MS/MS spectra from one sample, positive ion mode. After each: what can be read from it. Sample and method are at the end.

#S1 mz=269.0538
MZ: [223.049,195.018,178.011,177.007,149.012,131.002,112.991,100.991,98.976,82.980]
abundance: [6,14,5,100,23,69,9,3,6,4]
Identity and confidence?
Likely metal adduct ion. Observed at 1388 s.

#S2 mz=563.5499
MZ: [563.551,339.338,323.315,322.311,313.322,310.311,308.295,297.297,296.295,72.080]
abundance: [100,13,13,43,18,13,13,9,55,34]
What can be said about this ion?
Best ion formula, uncertain: C36H71N2O2+. Observed at 1252 s.
Peak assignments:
72.080: C4H10N+
296.295: C19H38NO+
308.295: C20H38NO+
310.311: C20H40NO+
313.322: C19H41N2O+
322.311: C21H40NO+
339.338: C21H43N2O+
563.551: precursor

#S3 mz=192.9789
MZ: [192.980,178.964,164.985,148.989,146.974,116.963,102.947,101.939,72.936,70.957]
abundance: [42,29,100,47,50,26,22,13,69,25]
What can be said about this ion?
Likely inorganic or metal-containing ion. Observed at 1403 s.

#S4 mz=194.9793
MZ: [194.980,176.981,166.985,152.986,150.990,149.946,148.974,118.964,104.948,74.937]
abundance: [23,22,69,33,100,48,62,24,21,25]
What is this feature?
Likely inorganic or metal-containing ion. Observed at 1369 s.

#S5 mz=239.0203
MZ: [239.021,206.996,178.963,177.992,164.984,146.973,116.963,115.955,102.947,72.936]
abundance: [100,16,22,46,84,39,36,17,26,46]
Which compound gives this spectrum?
Likely inorganic or metal-containing ion. Observed at 1410 s.

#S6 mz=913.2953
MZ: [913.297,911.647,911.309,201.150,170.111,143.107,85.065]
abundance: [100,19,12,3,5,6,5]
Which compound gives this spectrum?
Low-mass fragments fit 143.107 C8H15O2+, 85.065 C5H9O+. Observed at 1241 s.

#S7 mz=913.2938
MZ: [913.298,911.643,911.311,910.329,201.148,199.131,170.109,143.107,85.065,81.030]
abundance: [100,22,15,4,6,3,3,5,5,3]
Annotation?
Low-mass fragments fit 143.107 C8H15O2+, 85.065 C5H9O+. Observed at 1304 s.

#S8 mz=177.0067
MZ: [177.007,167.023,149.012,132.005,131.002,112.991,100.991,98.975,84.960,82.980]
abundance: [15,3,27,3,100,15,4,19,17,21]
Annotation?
Probably not a sample metabolite as such: calcium adduct ion, CaC4H9O5+. Observed at 1374 s.

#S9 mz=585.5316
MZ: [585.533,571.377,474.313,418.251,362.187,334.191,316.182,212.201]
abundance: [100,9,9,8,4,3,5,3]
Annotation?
Best ion formula, uncertain: C36H70N2NaO2+. Another ion of the same compound would help confirm this. Observed at 1249 s.

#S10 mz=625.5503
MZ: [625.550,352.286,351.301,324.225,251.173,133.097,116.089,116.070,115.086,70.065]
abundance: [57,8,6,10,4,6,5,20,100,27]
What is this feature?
Ion C37H73N2O5+, likely [M+H]+ of C37H72N2O5; structure open. Class: Carboxylic acids and derivatives. Observed at 1302 s.
Chance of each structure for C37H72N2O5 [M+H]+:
0.20 CCCCCCCCCCCCCCCC(=O)OC(CCCCCCCCCCCCC)CC(=O)NC(CCCN)C(=O)O
0.05 CCCCCCCCCCCCCCCC(=O)OC(CCCCCCCC)CCCCCCC(=O)NC(CCCN)C(=O)O
0.75 none of these
Peak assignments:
70.065: C4H8N+
115.086: C5H11N2O+
116.070: C5H10NO2+
133.097: C5H13N2O2+
351.301: C21H39N2O2+
625.550: precursor

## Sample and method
Source: Burkholderia
Acquired on: impact
This injection: extract: ethyl acetate; strain: Burkholderia cenocepacia K56-2; medium: LB
Data set: Burkholderia trimethoprim LB
Tags: Burkholderia, Trimethoprim
